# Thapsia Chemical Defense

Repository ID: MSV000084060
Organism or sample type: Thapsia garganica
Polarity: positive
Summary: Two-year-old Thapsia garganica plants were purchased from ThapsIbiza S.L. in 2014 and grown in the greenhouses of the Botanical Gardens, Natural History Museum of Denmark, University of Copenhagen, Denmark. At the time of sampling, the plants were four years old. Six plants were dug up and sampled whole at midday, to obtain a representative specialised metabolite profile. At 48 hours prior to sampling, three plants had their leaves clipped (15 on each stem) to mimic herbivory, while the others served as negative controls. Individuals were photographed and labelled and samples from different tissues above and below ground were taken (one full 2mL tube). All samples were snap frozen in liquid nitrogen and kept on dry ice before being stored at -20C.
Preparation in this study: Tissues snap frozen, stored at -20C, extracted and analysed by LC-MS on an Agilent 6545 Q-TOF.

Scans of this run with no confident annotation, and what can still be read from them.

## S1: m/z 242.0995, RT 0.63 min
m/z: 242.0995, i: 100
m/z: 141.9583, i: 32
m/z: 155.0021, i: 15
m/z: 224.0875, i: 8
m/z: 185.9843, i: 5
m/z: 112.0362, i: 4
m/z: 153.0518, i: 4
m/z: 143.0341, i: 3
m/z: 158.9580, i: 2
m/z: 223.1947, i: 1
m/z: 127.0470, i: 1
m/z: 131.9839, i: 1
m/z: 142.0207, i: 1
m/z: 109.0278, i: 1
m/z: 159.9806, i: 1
Ion formula probably C9H17NNaO5+.

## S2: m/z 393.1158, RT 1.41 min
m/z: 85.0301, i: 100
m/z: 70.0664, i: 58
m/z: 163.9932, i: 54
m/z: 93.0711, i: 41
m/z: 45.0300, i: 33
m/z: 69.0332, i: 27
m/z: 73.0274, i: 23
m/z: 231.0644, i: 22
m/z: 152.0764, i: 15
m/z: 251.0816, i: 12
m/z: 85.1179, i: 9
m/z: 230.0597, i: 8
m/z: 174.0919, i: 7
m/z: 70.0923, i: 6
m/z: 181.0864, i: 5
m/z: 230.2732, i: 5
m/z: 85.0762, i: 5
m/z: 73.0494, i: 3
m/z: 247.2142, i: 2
Precursor loses C6H10O5 to 231.0644. Fragments with one fitting formula: 73.0274 C3H5O2+.

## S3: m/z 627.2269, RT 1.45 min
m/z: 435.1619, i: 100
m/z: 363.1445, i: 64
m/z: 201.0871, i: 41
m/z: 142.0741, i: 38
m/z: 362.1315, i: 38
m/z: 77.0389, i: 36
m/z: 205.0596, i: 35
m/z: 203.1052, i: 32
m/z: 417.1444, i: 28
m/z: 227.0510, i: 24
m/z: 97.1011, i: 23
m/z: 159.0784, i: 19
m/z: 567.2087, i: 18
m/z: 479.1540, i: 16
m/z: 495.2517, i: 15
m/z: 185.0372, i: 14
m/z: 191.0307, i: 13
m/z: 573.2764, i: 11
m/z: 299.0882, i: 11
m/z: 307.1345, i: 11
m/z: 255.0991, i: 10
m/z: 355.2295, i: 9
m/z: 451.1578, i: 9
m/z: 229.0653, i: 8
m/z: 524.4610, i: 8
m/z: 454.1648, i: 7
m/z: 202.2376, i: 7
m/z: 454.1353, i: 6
Ion formula probably C29H39O15+. A better scan would help confirm this. (p = 0.73).
Peak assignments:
77.0389: C6H5+
97.1011: C7H13+
203.1052: C13H15O2+
229.0653: C17H9O+
255.0991: C16H15O3+
363.1445: C19H23O7+
435.1619: C22H27O9+
451.1578: C22H27O10+
479.1540: C23H27O11+
567.2087: C27H35O13+ (C2H4O2 lost)

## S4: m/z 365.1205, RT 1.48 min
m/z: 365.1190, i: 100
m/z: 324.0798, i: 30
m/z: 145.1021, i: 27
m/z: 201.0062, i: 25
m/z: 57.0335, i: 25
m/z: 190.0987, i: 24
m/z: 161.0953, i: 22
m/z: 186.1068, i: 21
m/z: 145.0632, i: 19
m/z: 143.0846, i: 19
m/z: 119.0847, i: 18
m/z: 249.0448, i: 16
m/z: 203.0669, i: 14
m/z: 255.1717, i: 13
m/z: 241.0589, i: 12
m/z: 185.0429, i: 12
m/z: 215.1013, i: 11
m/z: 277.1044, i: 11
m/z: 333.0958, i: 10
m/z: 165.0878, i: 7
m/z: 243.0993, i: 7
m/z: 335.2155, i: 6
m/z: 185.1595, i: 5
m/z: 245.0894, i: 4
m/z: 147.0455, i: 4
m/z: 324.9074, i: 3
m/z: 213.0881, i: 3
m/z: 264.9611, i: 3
Ion formula probably C16H22NaO8+. (p = 0.60).
Peak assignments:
57.0335: C3H5O+
119.0847: C9H11+
143.0846: C11H11+
145.0632: C10H9O+
161.0953: C11H13O+
165.0878: C8H14NaO2+
190.0987: C12H14O2+•
203.0669: C10H12NaO3+
213.0881: C12H14NaO2+
324.0798: C13H17NaO8+•
333.0958: C15H18NaO7+ (CH4O lost)
365.1190: C16H22NaO8+ (precursor)

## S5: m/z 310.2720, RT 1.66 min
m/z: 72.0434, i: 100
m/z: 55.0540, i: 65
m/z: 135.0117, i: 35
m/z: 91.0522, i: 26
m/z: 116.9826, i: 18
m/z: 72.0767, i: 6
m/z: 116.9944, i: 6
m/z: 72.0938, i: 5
Ion formula probably C17H37NNaO2+. This ion alone may not settle the call. (p = 0.69).
Peak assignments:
55.0540: C4H7+
72.0434: C3H6NO+

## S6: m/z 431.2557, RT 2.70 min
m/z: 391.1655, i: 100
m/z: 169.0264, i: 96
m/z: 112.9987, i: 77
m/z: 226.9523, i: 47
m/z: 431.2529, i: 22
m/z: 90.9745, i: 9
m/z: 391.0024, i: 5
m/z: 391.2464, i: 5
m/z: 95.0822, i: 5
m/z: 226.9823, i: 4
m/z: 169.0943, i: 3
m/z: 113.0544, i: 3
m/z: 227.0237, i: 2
Ion formula C22H40O6P+; adduct and structure open. This ion alone may not settle the call. (p = 0.95).
Peak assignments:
112.9987: CH6O4P+
169.0264: C4H10O5P+
431.2529: C22H40O6P+ (precursor)

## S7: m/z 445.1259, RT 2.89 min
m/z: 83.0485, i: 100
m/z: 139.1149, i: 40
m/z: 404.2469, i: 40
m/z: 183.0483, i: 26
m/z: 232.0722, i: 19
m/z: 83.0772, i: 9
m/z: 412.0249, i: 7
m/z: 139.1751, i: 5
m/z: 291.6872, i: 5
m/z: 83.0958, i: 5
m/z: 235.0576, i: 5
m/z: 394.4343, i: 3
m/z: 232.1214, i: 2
Ion formula probably C21H26KO8+. This ion alone may not settle the call. (p = 0.65).
Peak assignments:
83.0485: C5H7O+
183.0483: C5H11O7+
232.0722: C13H12O4+•
235.0576: C7H16KO6+

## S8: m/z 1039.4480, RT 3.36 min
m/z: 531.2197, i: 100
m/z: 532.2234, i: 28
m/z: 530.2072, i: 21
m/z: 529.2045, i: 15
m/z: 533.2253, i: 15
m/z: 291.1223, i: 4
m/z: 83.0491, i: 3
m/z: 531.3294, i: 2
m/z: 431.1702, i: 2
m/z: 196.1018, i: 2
Ion formula C52H72NaO20+; adduct and structure open. A better scan would help confirm this. Much of the strong signal is not assigned to this ion.

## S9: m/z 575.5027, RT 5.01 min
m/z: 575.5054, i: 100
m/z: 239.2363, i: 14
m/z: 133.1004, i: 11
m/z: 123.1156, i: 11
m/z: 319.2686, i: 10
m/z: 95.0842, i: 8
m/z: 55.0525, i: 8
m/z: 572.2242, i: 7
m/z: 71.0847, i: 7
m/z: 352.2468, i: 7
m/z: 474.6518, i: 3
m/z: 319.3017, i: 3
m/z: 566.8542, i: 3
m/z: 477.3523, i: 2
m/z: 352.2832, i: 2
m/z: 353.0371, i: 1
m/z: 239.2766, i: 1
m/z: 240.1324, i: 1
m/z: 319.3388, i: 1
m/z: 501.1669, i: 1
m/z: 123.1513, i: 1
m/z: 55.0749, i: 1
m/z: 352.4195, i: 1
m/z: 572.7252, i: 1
Ion formula probably C37H67O4+. (p = 0.64).
Peak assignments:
71.0847: C5H11+
95.0842: C7H11+
123.1156: C9H15+
133.1004: C10H13+
239.2363: C16H31O+
575.5054: C37H67O4+ (precursor)

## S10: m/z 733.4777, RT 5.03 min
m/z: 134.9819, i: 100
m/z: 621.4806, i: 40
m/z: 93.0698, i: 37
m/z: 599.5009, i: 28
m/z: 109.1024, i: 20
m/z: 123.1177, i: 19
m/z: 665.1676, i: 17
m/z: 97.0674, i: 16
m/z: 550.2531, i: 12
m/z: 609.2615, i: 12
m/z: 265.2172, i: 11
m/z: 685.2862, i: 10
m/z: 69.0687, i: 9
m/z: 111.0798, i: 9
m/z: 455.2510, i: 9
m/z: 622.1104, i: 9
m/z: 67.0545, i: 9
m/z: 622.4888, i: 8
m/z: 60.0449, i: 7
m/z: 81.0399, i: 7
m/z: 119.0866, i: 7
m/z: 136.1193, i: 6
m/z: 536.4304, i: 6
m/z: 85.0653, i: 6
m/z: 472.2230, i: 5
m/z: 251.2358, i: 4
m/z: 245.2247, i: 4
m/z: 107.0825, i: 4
[M+Na]+ of C40H71O8P; a weak lead is CCCCCC=CCC=CCCCCCCCC(=O)OCC(COP(=O)(O)OC)OC(=O)CCCCCCCC=CCC=CCCCCC or something close to it. (p = 0.67).
Chance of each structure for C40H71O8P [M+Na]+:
30% CCC=CCC=CCC=CCC=CCCC(=O)OC(COC(=O)CCCCCCCCCCCCCCCCCCC)COP(=O)(O)OC
17% CCCCCC=CCC=CCCCCCCCC(=O)OCC(COP(=O)(O)OC)OC(=O)CCCCCCCC=CCC=CCCCCC
6% CCCCCC=CCC=CCC=CCC=CCCCC(=O)OC(COC(=O)CCCCCCCCCCCCCCC)COP(=O)(O)CO
47% none of these
Peak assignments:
67.0545: C5H7+
69.0687: C5H9+
85.0653: C5H9O+
93.0698: C7H9+
111.0798: C7H11O+
123.1177: C9H15+
134.9819: CH5NaO4P+
251.2358: C17H31O+
265.2172: C17H29O2+

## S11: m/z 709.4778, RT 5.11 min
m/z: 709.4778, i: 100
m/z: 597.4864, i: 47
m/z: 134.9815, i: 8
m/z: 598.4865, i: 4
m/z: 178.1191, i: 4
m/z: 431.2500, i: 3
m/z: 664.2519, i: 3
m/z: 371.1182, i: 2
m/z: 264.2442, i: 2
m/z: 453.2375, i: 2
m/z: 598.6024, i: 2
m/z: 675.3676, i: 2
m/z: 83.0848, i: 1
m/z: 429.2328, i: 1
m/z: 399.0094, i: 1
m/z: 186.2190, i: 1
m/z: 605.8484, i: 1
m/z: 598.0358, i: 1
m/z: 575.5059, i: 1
Ion formula probably C38H71NaO8P+.

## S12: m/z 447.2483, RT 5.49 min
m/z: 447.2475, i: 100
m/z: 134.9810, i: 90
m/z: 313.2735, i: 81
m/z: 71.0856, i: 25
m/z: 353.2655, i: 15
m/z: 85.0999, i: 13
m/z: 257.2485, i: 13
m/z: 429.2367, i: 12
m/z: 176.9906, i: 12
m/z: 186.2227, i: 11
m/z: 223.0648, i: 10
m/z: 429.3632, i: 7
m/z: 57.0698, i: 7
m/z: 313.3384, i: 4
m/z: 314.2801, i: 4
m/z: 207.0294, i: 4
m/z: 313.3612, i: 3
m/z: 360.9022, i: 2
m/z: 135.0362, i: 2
[M+Na]+ of C20H41O7P; a weak lead is CCCCCCCCCCCCCCCC(=O)OCC(O)COP(=O)(O)OC or something close to it. Likely class: Glycerophospholipids. (p = 0.52).
Chance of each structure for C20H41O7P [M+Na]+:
33% CCCCCCCCCCCCCCCC(=O)OCC(O)COP(=O)(O)OC
5% CCCCCCCCCCCCCCCC(=O)OC(CO)COP(=O)(O)OC (in silico)
62% none of these
Peak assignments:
57.0698: C4H9+
71.0856: C5H11+
85.0999: C6H13+
134.9810: CH5NaO4P+
176.9906: C3H7NaO5P+
257.2485: C16H33O2+
313.2735: C19H37O3+
353.2655: C19H38NaO4+ (CH3O3P lost)
429.2367: C20H39NaO6P+ (H2O lost)
447.2475: C20H41NaO7P+ (precursor)

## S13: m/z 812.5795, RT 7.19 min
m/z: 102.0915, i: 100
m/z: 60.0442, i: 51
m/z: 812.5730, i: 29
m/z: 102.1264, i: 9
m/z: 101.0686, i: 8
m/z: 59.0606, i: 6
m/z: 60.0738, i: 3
Fragments with one fitting formula: 102.1264 C6H16N+, 102.0915 C5H12NO+, 60.0442 C2H6NO+, 59.0606 C2H7N2+.

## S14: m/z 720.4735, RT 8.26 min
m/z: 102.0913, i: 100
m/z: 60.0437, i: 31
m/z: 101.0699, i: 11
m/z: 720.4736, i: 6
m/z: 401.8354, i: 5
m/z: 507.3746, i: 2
Fragments with one fitting formula: 101.0699 C4H9N2O+, 60.0437 C2H6NO+.

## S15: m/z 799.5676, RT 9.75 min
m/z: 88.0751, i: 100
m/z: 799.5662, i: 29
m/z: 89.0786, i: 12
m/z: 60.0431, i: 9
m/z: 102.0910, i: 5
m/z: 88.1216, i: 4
Fragments with one fitting formula: 88.0751 C4H10NO+, 60.0431 C2H6NO+.

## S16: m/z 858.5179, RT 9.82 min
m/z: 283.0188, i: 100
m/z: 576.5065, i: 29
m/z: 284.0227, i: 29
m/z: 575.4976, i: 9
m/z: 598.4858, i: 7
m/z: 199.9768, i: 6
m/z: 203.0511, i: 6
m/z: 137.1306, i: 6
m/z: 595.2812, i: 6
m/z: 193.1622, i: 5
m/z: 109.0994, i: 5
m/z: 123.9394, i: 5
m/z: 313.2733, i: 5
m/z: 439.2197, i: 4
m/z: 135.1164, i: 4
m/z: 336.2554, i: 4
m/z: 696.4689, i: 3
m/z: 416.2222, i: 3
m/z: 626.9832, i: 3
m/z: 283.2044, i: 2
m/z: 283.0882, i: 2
Probably PI 34:2, C43H79O13P, as [M+Na]+. What was isolated is the M+1 isotope of that ion. (p = 0.75)

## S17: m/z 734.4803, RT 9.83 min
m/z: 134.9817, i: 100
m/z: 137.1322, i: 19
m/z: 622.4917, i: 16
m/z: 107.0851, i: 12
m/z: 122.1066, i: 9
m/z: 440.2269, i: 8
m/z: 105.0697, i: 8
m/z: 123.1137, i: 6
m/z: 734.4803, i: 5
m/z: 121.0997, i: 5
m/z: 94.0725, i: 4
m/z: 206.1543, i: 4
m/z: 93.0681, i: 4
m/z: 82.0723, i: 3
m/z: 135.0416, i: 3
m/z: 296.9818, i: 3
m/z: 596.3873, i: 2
Ion formula probably C42H70O8P+. What was isolated is the M+1 isotope of that ion.
